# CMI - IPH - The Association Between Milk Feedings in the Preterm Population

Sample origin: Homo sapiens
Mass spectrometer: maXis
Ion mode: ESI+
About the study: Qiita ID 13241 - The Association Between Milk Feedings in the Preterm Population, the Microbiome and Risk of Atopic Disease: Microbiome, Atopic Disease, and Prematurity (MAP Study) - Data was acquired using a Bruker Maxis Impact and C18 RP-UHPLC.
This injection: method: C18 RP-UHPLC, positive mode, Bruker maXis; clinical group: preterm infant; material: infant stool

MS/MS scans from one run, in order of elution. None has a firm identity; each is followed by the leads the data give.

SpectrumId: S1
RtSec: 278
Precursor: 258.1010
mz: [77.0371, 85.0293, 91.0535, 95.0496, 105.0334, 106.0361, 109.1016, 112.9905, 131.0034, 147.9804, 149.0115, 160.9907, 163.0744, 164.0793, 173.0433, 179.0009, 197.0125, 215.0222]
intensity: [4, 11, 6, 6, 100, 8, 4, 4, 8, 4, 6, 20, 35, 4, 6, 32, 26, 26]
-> Probably not a sample metabolite as such: calcium adduct ion, CaC10H20NO4+. Estimated probability 0.52.

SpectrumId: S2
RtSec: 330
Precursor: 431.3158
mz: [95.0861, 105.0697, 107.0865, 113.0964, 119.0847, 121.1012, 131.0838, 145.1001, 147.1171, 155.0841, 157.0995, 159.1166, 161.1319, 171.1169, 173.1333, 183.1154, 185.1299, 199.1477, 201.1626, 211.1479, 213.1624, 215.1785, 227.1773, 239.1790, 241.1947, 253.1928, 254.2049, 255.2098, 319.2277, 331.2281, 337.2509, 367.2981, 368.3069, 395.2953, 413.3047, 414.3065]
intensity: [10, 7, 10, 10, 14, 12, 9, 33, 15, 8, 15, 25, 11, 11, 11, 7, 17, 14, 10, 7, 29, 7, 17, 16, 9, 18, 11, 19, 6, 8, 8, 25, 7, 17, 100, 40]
ann: ["C7H11+", "C8H9+", null, "C7H13O+", "C9H11+", "C9H13+", null, "C11H13+", "C11H15+", null, null, "C12H15+", "C12H17+", "C13H15+", null, null, null, "C15H19+", "C15H21+", "C16H19+", null, "C16H23+", null, "C18H23+", "C18H25+", null, null, "C19H27+", null, null, "C24H33O+ (C3H10O3 lost)", "C26H39O+ (CH2O2 + H2O lost)", null, "C27H39O2+ (2 H2O lost)", "C27H41O3+ (H2O lost)", null]
-> Likely CC(CCCC(CO)C(=O)O)C1CCC2C3C(O)CC4CC(O)CCC4(C)C3CC(O)C12C or a close isomer (C27H46O6, [M+H-2H2O]+). Estimated probability 0.88.
Chance of each structure for C27H46O6 [M+H-2H2O]+: CC(CCCC(CO)C(=O)O)C1CCC2C3C(O)CC4CC(O)CCC4(C)C3CC(O)C12C, p=31%; CC(CCC(O)C(C)C(=O)O)C1CCC2C3C(O)CC4CC(O)CCC4(C)C3CC(O)C12C, p=7%; CC(CC(O)CC(C)C1CCC2C3C(O)CC4CC(O)CCC4(C)C3CC(O)C12C)C(=O)O, p=4%; none of these, p=58%

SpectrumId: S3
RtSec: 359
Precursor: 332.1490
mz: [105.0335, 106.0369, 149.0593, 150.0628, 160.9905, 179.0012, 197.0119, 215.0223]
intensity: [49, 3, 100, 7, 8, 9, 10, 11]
ann: ["C7H5O+ benzoyl", null, "C9H9O2+ (*CCOC(=O)c1ccccc1)", null, null, null, null, null]
-> Likely Diethylene glycol dibenzoate, O=C(OCCOCCOC(=O)c1ccccc1)c1ccccc1 (C18H18O5, [M+NH4]+). Class: Benzene and substituted derivatives. Estimated probability 0.88.
Chance of each structure for C18H18O5 [M+NH4]+: Diethylene glycol dibenzoate, O=C(OCCOCCOC(=O)c1ccccc1)c1ccccc1, p=88%; none of these, p=12%

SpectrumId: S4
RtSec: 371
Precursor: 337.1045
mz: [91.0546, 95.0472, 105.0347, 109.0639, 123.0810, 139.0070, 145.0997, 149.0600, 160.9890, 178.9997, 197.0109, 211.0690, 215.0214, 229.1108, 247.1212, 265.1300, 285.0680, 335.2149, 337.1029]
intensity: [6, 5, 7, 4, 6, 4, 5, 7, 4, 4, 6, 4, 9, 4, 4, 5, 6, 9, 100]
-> Ion formula C18H18NaO5+; adduct and structure open. This ion alone may not settle the call.

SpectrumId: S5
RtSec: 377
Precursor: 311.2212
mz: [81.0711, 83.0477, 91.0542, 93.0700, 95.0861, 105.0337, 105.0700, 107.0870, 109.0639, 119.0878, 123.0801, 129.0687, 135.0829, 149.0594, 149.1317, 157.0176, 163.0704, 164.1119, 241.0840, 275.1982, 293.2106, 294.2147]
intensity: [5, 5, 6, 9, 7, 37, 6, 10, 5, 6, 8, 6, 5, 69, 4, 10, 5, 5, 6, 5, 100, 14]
ann: [null, null, "C7H7+", "C7H9+", "C7H11+", "C7H5O+", "C8H9+", null, "C7H9O+", null, "C8H11O+", "C10H9+", null, "C9H9O2+", "C11H17+", null, null, null, null, null, "C18H29O3+ (H2O lost)", null]
-> C18H31O4+; most likely C18H30O4 as [M+H]+. No structure assigned. Estimated probability 0.85.

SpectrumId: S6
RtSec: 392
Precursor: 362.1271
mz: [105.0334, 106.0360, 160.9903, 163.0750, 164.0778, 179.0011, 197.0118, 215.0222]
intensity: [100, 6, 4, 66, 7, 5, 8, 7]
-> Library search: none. Candidate ion formulas, none certain: C15H24NO7S+, score 0.30.

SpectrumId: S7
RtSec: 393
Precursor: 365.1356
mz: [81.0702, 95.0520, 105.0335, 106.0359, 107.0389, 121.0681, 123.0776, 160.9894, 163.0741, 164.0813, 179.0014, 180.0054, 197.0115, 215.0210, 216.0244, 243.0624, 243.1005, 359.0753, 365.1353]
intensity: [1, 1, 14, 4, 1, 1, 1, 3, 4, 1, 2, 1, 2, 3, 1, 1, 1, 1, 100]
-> Tentatively Di(propylene glycol) dibenzoate, CC(COCC(C)OC(=O)c1ccccc1)OC(=O)c1ccccc1 (C20H22O5, [M+Na]+).

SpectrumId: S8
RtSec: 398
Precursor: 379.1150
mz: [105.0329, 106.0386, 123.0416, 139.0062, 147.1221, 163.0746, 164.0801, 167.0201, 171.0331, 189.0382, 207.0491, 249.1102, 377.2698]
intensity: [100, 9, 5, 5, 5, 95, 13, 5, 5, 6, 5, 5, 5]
ann: ["C7H5O+", null, "C5H8NaO2+", null, null, "C10H11O2+", null, null, null, "C7H9O6+", null, null, null]
-> C20H20NaO6+; most likely C20H20O6 as [M+Na]+. No structure assigned. Estimated probability 0.79.
Chance of each structure for C20H20O6 [M+Na]+: CC(COC(=O)C(C)OC(=O)c1ccccc1)OC(=O)c1ccccc1 (in silico), p=6%; CC(COC(=O)c1ccccc1)OC(=O)C(C)OC(=O)c1ccccc1 (in silico), p=4%; none of these, p=90%

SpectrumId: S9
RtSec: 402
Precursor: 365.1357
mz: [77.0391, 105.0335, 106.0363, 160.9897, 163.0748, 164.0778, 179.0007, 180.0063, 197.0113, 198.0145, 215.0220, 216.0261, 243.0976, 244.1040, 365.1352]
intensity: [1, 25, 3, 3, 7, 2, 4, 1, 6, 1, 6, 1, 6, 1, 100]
ann: [null, "C7H5O+", null, null, "C10H11O2+", null, null, null, null, null, null, null, null, null, "C20H22NaO5+ (precursor)"]
-> Tentatively Di(propylene glycol) dibenzoate, CC(COCC(C)OC(=O)c1ccccc1)OC(=O)c1ccccc1 (C20H22O5, [M+Na]+). Estimated probability 0.55.
Chance of each structure for C20H22O5 [M+Na]+: Di(propylene glycol) dibenzoate, CC(COCC(C)OC(=O)c1ccccc1)OC(=O)c1ccccc1, p=55%; 2-(2-benzoyloxypropoxy)propyl benzoate, CC(COC(=O)c1ccccc1)OCC(C)OC(=O)c1ccccc1, p=16%; 2-(1-benzoyloxypropan-2-yloxy)propyl benzoate, CC(COC(=O)c1ccccc1)OC(C)COC(=O)c1ccccc1, p=7%; none of these, p=22%

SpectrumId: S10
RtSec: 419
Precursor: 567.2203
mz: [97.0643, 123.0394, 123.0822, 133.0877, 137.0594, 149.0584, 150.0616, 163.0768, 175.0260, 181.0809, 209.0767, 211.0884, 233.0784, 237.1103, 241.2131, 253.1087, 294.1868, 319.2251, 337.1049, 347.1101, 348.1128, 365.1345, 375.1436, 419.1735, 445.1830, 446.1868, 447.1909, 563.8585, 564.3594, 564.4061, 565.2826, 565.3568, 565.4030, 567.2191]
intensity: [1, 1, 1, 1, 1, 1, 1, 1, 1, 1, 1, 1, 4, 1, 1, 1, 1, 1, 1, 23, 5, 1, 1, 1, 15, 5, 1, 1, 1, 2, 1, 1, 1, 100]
ann: [null, null, null, null, null, null, null, null, null, null, null, null, "C11H14NaO4+", null, null, null, null, null, "C18H18NaO5+", "C16H20NaO7+", null, "C20H22NaO5+", null, null, "C22H30NaO8+", null, null, null, null, null, null, null, null, "C29H36NaO10+ (precursor)"]
-> C29H36NaO10+; most likely C29H36O10 as [M+Na]+. No structure assigned. Estimated probability 0.81.

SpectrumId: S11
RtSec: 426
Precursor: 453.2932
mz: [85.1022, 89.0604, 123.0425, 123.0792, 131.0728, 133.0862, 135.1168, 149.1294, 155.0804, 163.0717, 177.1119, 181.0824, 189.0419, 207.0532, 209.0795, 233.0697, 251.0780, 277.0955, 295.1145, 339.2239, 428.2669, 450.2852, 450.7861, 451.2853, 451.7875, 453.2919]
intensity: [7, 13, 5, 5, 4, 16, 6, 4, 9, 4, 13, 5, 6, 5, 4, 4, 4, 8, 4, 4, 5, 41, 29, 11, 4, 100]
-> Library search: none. No confident formula. By mass alone: 135.1168 C10H15+, 133.0862 C6H13O3+.

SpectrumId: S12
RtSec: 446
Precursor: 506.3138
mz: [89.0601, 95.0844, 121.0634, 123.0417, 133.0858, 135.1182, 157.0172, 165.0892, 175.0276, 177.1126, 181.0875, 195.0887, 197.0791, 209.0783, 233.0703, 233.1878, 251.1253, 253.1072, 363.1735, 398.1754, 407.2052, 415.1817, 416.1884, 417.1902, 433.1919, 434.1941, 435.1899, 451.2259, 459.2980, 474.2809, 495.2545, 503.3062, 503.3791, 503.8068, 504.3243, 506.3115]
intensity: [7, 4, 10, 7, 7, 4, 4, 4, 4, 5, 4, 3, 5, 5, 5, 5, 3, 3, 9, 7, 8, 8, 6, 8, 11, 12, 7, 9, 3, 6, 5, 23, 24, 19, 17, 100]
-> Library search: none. No confident formula. By mass alone: 133.0858 C6H13O3+, 89.0601 C4H9O2+.

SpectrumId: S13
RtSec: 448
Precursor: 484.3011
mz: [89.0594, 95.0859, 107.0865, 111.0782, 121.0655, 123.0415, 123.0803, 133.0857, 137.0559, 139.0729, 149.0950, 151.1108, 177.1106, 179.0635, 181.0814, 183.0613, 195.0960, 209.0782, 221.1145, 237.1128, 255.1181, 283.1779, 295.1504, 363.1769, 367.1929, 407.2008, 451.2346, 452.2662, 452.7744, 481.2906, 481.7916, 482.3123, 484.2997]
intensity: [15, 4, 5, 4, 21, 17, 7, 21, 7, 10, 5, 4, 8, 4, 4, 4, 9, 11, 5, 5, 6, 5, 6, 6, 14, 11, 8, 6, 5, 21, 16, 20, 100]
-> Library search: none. No confident formula. By mass alone: 133.0857 C6H13O3+, 123.0803 C8H11O+, 95.0859 C7H11+, 89.0594 C4H9O2+.

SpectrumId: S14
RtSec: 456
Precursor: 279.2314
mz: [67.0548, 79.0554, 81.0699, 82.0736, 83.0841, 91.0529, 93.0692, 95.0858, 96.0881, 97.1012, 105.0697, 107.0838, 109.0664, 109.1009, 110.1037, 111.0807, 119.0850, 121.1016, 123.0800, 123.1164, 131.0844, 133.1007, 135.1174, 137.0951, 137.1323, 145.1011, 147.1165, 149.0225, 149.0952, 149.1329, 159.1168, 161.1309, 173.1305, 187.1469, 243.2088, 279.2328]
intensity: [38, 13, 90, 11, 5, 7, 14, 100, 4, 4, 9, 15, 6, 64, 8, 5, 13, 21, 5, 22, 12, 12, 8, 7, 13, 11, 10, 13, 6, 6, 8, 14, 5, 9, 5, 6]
ann: ["C5H7+", null, "C6H9+", null, null, null, "C7H9+", "C7H11+", null, "C7H13+", "C8H9+", null, null, "C8H13+", null, "C7H11O+", "C9H11+", "C9H13+", "C8H11O+", "C9H15+", "C10H11+", "C10H13+", "C10H15+", "C9H13O+", "C10H17+", "C11H13+", "C11H15+", null, "C10H13O+", "C11H17+", null, null, null, null, null, "C18H31O2+ (precursor)"]
-> Probably FA 18:3, C18H30O2, as [M+H]+. Estimated probability 0.81.

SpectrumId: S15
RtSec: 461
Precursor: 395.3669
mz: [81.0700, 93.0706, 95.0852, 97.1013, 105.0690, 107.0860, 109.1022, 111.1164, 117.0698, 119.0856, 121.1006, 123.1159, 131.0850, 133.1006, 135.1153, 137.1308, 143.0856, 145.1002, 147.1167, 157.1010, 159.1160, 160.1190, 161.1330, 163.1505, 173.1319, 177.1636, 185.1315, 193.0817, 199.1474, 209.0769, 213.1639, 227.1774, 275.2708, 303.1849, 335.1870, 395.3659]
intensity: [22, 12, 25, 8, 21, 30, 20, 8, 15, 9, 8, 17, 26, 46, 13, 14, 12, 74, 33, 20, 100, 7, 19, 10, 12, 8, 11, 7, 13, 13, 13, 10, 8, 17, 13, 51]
ann: ["C6H9+", "C7H9+", "C7H11+", "C7H13+", "C8H9+", "C8H11+", null, "C8H15+", "C9H9+", "C9H11+", "C9H13+", "C9H15+", "C10H11+", "C10H13+", null, null, "C11H11+", "C11H13+", "C11H15+", "C12H13+", "C12H15+", null, "C12H17+", null, "C13H17+", "C13H21+", "C14H17+", null, "C15H19+", null, "C16H21+", null, null, null, null, "C29H47+ (precursor)"]
-> Ion formula probably C29H47+. Class: Steroids and steroid derivatives. Estimated probability 0.88.
Chance of each structure: Ikshusterol, CCC(CCC(C)C1CCC2C3C(O)C=C4CC(O)CCC4(C)C3CCC12C)C(C)C as [M+H-2H2O]+, p=19%; Stigmast-4-ene-3,6-diol, CCC(CCC(C)C1CCC2C3CC(O)C4=CC(O)CCC4(C)C3CCC12C)C(C)C as [M+H-2H2O]+, p=4%; CCC(CCC(C)C1CCC2C3C=CC4=CC=CCC4(C)C3CCC12C)C(C)C as [M+H]+, p=4%; none of these, p=73%

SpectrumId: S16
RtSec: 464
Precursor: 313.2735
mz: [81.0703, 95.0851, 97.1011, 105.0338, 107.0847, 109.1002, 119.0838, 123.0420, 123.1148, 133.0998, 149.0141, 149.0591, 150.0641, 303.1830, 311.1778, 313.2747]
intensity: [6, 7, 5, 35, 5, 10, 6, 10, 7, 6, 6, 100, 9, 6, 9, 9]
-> Ion formula C19H37O3+; adduct and structure open. A better scan would help confirm this.
